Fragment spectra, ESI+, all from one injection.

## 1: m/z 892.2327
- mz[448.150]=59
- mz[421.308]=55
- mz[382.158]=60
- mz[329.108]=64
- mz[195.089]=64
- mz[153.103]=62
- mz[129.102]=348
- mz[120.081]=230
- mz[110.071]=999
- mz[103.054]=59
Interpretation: No confident formula. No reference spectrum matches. The spectrum may be mixed. Retention 16.7 min. Energy setting: 50.

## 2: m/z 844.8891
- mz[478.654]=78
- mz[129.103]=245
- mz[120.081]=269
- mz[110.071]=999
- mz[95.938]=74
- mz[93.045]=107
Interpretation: No confident formula. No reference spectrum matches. The spectrum may be mixed. Retention 16.7 min. Energy setting: 50.

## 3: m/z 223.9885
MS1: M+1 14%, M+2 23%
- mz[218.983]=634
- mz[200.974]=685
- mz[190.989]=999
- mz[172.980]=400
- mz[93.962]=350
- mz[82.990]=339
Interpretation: Likely inorganic or metal-containing ion. Confidence 0.80. Retention 16.7 min. Energy setting: 50.

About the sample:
Species: Homo sapiens (uninfected)
Instrument: Thermo Orbitrap Exploris 240
Material: red blood cells
Health: uninfected
Time: 8 h
Treatment: vehicle (DMSO)
Sample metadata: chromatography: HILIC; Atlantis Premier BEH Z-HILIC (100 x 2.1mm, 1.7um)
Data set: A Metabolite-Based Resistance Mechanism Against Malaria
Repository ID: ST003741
